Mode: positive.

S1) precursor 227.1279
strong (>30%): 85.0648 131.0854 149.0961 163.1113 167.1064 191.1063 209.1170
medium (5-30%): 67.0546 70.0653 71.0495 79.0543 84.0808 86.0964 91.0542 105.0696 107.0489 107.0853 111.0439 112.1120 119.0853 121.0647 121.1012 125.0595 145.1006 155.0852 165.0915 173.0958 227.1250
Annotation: Precursor loses H2O to 209.1170, 2 H2O to 191.1063, C2H4O2 to 167.1064, CH2O2 + H2O to 163.1113. By mass alone: 165.0915 C10H13O2+, 149.0961 C10H13O+, 125.0595 C7H9O2+, 121.1012 C9H13+, 121.0647 C8H9O+, 119.0853 C9H11+, 111.0439 C6H7O2+, 107.0853 C8H11+, 107.0489 C7H7O+, 105.0696 C8H9+, 91.0542 C7H7+, 86.0964 C5H12N+, 85.0648 C5H9O+, 84.0808 C5H10N+, 79.0543 C6H7+, 71.0495 C4H7O+, 70.0653 C4H8N+, 67.0546 C5H7+. Commonly read as 86.0964 (leucine or isoleucine immonium), 84.0808 (lysine or pipecolate immonium), though other structures fit. RT 153 s.

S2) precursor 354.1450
strong (>30%): 70.0653 [C4H8N+] 84.0808 [C5H10N+] 130.0652 [C9H8N+] 150.0548 [C8H8NO2+] 152.0705 [C8H10NO2+] 163.0865 [C9H11N2O+] 225.0865 [C10H13N2O4+] 241.1158 249.1022 [C16H13N2O+] 275.1178 [C18H15N2O+ (CH5NO3 lost)] 281.1285 [C17H17N2O2+ (C2H3NO2 lost)] 293.1279 [C18H17N2O2+ (CH3NO2 lost)]
medium (5-30%): 72.0808 [C4H10N+] 86.0965 [C5H12N+] 110.0713 [C5H8N3+] 120.0804 [C8H10N+] 128.0314 130.0861 [C6H12NO2+] 134.0595 [C8H8NO+] 136.0763 [C8H10NO+] 159.0920 [C10H11N2+] 181.0965 [C9H13N2O2+] 207.0768 [C10H11N2O3+] 267.1125 [C16H15N2O2+ (C3H5NO2 lost)] 292.1446 [C18H18N3O+ (CH2O3 lost)] 310.1552 [C18H20N3O2+ (CO2 lost)] 322.1260 354.1493
Annotation: Likely formula C19H19N3O4 ([M+H]+, ion C19H20N3O4+). RT 153 s.
Possible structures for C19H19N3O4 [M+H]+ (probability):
  0.46 Cc1ncc(CO)c(C2NC(C(=O)O)Cc3c2[nH]c2ccccc32)c1O
  0.09 Cc1ncc(CO)c(C=NC(Cc2c[nH]c3ccccc23)C(=O)O)c1O
  0.03 O=C(O)C1=CC(=CC=NC(Cc2c[nH]c3ccccc23)C(=O)O)CCN1
  0.42 other

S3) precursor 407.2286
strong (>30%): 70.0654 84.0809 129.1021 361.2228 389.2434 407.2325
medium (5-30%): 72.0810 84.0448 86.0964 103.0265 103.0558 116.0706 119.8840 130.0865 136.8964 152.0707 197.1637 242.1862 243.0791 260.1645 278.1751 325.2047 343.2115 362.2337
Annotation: Precursor loses CH2O2 to 361.2228. Formula candidates: C20H31N4O5+ (77% of fragment height). Top candidate: [M+H]+ of C20H30N4O5. Assuming C20H31N4O5+: assigned ions: 361.2228 C19H29N4O3+, 343.2115 C19H27N4O2+, 278.1751 C16H24NO3+, 260.1645 C16H22NO2+, 242.1862 C12H24N3O2+, 152.0707 C8H10NO2+, 130.0865 C6H12NO2+, 129.1021 C6H13N2O+, 116.0706 C5H10NO2+, 86.0964 C5H12N+, 84.0809 C5H10N+, 84.0448 C4H6NO+, 72.0810 C4H10N+, 70.0654 C4H8N+. RT 151 s.

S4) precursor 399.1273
strong (>30%): 399.1254 [precursor]
medium (5-30%): 70.0652 [C4H8N+] 72.0809 [C4H10N+] 84.0808 [C5H10N+] 86.0964 [C5H12N+] 110.0713 [C5H8N3+] 116.0707 [C5H10NO2+] 129.1018 [C6H13N2O+] 156.0768 [C6H10N3O2+]
weak (<5%): 50.9840 [CNaO+] 87.0309 88.0390 [C3H6NO2+] 122.0712 [C6H8N3+] 130.0861 [C6H12NO2+] 157.0605 [C6H9N2O3+] 166.0104 [C5H5NNaO4+] 318.3636 332.9915 339.1897
Annotation: Likely Riboflavin, Cc1cc2nc3c(=O)[nH]c(=O)nc-3n(CC(O)C(O)C(O)CO)c2cc1C (C17H20N4O6, [M+Na]+). This scan alone may not settle the call. RT 151 s.
Possible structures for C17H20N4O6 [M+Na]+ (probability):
  0.77 Riboflavin, Cc1cc2nc3c(=O)[nH]c(=O)nc-3n(CC(O)C(O)C(O)CO)c2cc1C
  0.23 other

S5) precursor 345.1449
strong (>30%): 204.0655 [C11H10NO3+]
medium (5-30%): 70.0653 [C4H8N+] 84.0808 [C5H10N+] 86.0966 [C5H12N+] 122.0599 [C7H8NO+] 130.0864 [C6H12NO2+] 140.0704 [C7H10NO2+] 172.0391 [C10H6NO2+] 206.0812 [C11H12NO3+] 271.1683 289.1791 345.1469 [precursor]
weak (<5%): 95.0855 [C7H11+] 205.0681 317.1751
Annotation: Tentative composition C18H21N2O5+. The call may need more than this one scan. RT 158 s.
Possible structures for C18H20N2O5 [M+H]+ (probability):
  0.38 Tyr-Tyr, NC(Cc1ccc(O)cc1)C(=O)NC(Cc1ccc(O)cc1)C(=O)O
  0.62 other

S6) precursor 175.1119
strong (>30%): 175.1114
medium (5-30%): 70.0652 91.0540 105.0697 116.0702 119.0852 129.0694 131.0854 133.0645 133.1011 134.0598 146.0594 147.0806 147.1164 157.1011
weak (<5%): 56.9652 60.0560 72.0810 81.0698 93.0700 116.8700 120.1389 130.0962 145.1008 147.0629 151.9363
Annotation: Precursor loses H2O to 157.1011, C2H4 to 147.0806, C2H2O to 133.1011, C3H6 to 133.0645. By mass alone: 157.1011 C12H13+, 147.1164 C11H15+, 145.1008 C11H13+, 133.1011 C10H13+, 131.0854 C10H11+, 129.0694 C10H9+, 119.0852 C9H11+, 105.0697 C8H9+, 93.0700 C7H9+, 91.0540 C7H7+, 81.0698 C6H9+. Commonly read as 91.0540 (benzyl or tropylium), though other structures fit. RT 148 s.

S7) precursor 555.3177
strong (>30%): 100.0756 [C5H10NO+] 555.3183 [precursor]
medium (5-30%): 155.1180 [C8H15N2O+] 171.1484 [C9H19N2O+] 225.0918 [C15H13O2+] 421.2128 [C25H29N2O4+] 537.3057 [C30H41N4O5+ (H2O lost)]
weak (<5%): 72.0812 [C4H10N+]
Annotation: Tentative composition C30H43N4O6+. This scan alone may not settle the call. RT 148 s.

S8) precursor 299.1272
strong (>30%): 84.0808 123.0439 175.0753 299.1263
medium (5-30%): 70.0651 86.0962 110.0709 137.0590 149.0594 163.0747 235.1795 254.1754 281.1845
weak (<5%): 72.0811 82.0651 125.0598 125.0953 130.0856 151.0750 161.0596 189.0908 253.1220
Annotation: By mass alone: 123.0439 C7H7O2+, 110.0709 C5H8N3+, 86.0962 C5H12N+, 84.0808 C5H10N+, 70.0651 C4H8N+. Commonly read as 84.0808 (lysine or pipecolate immonium), though other structures fit. RT 152 s.

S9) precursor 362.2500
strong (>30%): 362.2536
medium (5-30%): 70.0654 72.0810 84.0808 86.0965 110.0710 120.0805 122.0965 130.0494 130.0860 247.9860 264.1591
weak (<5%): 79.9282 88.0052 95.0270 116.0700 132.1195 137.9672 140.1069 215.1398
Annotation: By mass alone: 140.1069 C8H14NO+, 130.0860 C6H12NO2+, 130.0494 C5H8NO3+, 122.0965 C8H12N+, 120.0805 C8H10N+, 116.0700 C5H10NO2+, 110.0710 C5H8N3+, 86.0965 C5H12N+, 84.0808 C5H10N+, 72.0810 C4H10N+, 70.0654 C4H8N+. Commonly read as 120.0805 (phenylalanine immonium), 110.0710 (histidine immonium), 86.0965 (leucine or isoleucine immonium), though other structures fit. RT 149 s.

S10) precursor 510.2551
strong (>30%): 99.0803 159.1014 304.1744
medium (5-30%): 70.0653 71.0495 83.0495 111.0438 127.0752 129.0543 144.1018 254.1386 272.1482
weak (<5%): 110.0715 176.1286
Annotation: Formula candidates: C22H40NO12+ (93% of fragment height). Assuming C22H40NO12+: fragments: 304.1744 C14H26NO6+, 272.1482 C13H22NO5+, 254.1386 C13H20NO4+, 176.1286 C8H18NO3+, 159.1014 C8H15O3+, 129.0543 C6H9O3+, 127.0752 C7H11O2+, 111.0438 C6H7O2+, 99.0803 C6H11O+, 83.0495 C5H7O+, 71.0495 C4H7O+. RT 147 s.

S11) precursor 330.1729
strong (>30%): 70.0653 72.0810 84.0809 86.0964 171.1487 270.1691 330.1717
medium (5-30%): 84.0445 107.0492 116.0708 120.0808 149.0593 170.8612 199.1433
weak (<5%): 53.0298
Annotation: By mass alone: 120.0808 C8H10N+, 116.0708 C5H10NO2+, 107.0492 C7H7O+, 86.0964 C5H12N+, 84.0809 C5H10N+, 84.0445 C4H6NO+, 72.0810 C4H10N+, 70.0653 C4H8N+. Commonly read as 86.0964 (leucine or isoleucine immonium), 84.0809 (lysine or pipecolate immonium), 70.0653 (proline immonium), though other structures fit. RT 151 s.

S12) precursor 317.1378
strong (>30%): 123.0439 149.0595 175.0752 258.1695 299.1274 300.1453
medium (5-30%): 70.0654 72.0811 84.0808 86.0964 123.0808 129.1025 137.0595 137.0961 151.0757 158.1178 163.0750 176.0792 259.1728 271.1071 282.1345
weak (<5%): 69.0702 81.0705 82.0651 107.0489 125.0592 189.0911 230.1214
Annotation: Precursor loses H2O to 299.1274. By mass alone: 158.1178 C8H16NO2+, 151.0757 C9H11O2+, 137.0961 C9H13O+, 129.1025 C6H13N2O+, 123.0808 C8H11O+, 123.0439 C7H7O2+, 86.0964 C5H12N+, 84.0808 C5H10N+, 72.0811 C4H10N+, 70.0654 C4H8N+. Commonly read as 84.0808 (lysine or pipecolate immonium), though other structures fit. Formula candidates: C12H22N4O4P+ (85% of fragment height). RT 152 s.

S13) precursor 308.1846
strong (>30%): 308.1850 [precursor]
medium (5-30%): 55.0547 [C4H7+] 101.0596 [C5H9O2+] 190.1224 [C12H16NO+] 208.1328 [C12H18NO2+]
weak (<5%): 70.0654 [C4H8N+] 83.0492 [C5H7O+] 84.0807 [C5H10N+] 86.0963 [C5H12N+] 92.0492 [C6H6N+] 120.0804 [C8H10N+] 130.0861 [C6H12NO2+] 177.0545 [C10H9O3+]
Annotation: Tentative composition C17H26NO4+. RT 156 s.

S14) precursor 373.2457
strong (>30%): 355.2339 373.2456 [precursor]
medium (5-30%): 70.0655 [C4H8N+] 84.0806 [C5H10N+] 86.0965 [C5H12N+] 116.0704 [C5H10NO2+] 172.1329 [C9H18NO2+] 240.1708 341.2200
weak (<5%): 130.0862 [C6H12NO2+] 132.1021 [C6H14NO2+] 154.1226 [C9H16NO+] 158.0924
Annotation: Tentative composition C22H33N2O3+. RT 154 s.

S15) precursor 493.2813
strong (>30%): 155.1177 [C8H15N2O+] 251.0696 [C16H11O3+] 265.0850 [C17H13O3+] 493.2813 [precursor]
medium (5-30%): 70.0653 [C4H8N+] 84.0808 [C5H10N+] 98.0964 [C6H12N+] 100.0755 [C5H10NO+] 112.1123 [C7H14N+] 119.0489 [C8H7O+] 120.0569 [C8H8O+•] 129.1384 [C7H17N2+] 198.1599 [C10H20N3O+] 212.1762 [C11H22N3O+] 229.2019 [C11H25N4O+] 450.2371 [C26H32N3O4+ (C2H5N lost)] 464.2520
weak (<5%): 110.0715 [C5H8N3+] 169.1318 214.1912 [C11H24N3O+] 247.0754 [C17H11O2+] 253.0852 [C16H13O3+] 322.1440 [C20H20NO3+] 348.1217 348.1603 [C22H22NO3+] 419.1931 420.1990 476.2546 [C28H34N3O4+ (NH3 lost)]
Annotation: [M+H]+ of C28H36N4O4; a weak lead is O=C1C2c3cc(ccc3OC2c2ccc(O)cc2)C2CC(O)=NCCCN1CCCCNCCCN2 or something close to it. RT 158 s.
Possible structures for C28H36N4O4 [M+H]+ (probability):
  0.37 O=C1C2c3cc(ccc3OC2c2ccc(O)cc2)C2CC(O)=NCCCN1CCCCNCCCN2
  0.06 O=C1CC2NCCCNCCCCN(CCCN1)C(=O)C=Cc1ccc(O)c(c1)Oc1ccc2cc1
  0.04 O=C1CC2NCCCCNCCCN(CCCN1)C(=O)C1c3cc2ccc3OC1c1ccc(O)cc1
  0.04 O=C1CC2NCCCNCCCCN(CCCN1)C(=O)C1c3c(cccc32)OC1c1ccc(O)cc1
  0.49 other

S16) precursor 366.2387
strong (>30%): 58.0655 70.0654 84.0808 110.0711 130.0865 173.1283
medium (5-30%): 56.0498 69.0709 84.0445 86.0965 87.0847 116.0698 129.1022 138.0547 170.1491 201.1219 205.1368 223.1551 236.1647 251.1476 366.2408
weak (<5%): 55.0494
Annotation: Formula candidates: C19H32N3O4+ (78% of fragment height). Top candidate: [M+H]+ of C19H31N3O4. Assuming C19H32N3O4+: peaks explained: 236.1647 C14H22NO2+, 173.1283 C8H17N2O2+, 138.0547 C7H8NO2+, 130.0865 C6H12NO2+, 129.1022 C6H13N2O+, 116.0698 C5H10NO2+, 110.0711 C5H8N3+, 86.0965 C5H12N+, 84.0808 C5H10N+, 84.0445 C4H6NO+, 70.0654 C4H8N+, 58.0655 C3H8N+, 56.0498 C3H6N+. RT 148 s.

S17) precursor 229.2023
strong (>30%): 70.0654 [C4H8N+] 100.0757 [C5H10NO+] 155.1178 [C8H15N2O+ (C3H10N2 lost)] 212.1627 229.2023 [precursor]
medium (5-30%): 55.0547 [C4H7+] 72.0810 [C4H10N+] 83.0493 [C5H7O+] 84.0808 [C5H10N+] 86.0966 [C5H12N+] 101.0596 113.0712 [C5H9N2O+] 116.0709 130.1228 [C7H16NO+ (C4H9N3 lost)] 156.1145 165.1307
weak (<5%): 95.0853 [C7H11+] 112.0760 [C6H10NO+] 112.1121 [C7H14N+] 127.0318 157.1224 183.1166 184.1700 194.1545
Annotation: Likely formula C11H24N4O ([M+H]+, ion C11H25N4O+). This scan alone may not settle the call. RT 152 s.
Possible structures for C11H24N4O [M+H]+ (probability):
  0.14 NCCCNCCCCN1CCCNC1=O (in silico)
  0.03 N-(3-aminopropyl)-N'-(3-isocyanatopropyl)butane-1,4-diamine, NCCCNCCCCNCCCN=C=O
  0.83 other

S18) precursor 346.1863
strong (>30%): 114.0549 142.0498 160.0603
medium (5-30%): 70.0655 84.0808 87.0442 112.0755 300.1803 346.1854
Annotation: By mass alone: 142.0498 C6H8NO3+, 114.0549 C5H8NO2+, 112.0755 C6H10NO+, 87.0442 C4H7O2+, 84.0808 C5H10N+, 70.0655 C4H8N+. RT 154 s.

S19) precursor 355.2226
strong (>30%): 82.0652 [C5H8N+] 84.0809 [C5H10N+] 309.2162 [C17H29N2O3+ (CH2O2 lost)] 355.2226 [precursor]
medium (5-30%): 98.0600 [C5H8NO+] 130.0862 [C6H12NO2+] 208.1331 [C12H18NO2+] 210.1486 [C12H20NO2+] 274.1802 [C17H24NO2+ (CH7NO3 lost)] 291.2068 [C17H27N2O2+ (CH2O2 + H2O lost)]
Annotation: Tentative composition C18H31N2O5+. This scan alone may not settle the call. RT 155 s.

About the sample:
Sample origin: Mus musculus
Acquired on: Q Exactive
Sample metadata: latitude and longitude as deposited: 42.06 N, 87.67 W; method: C18 reverse phase, positive mode, Q Exactive; strain: C57BL/6N; treatment: BBS (control); sleep: sleep deprivation; time: post stress; material: stool; extract: methanol-water (1:1)
Data set: ONR Primary - Stool
Repository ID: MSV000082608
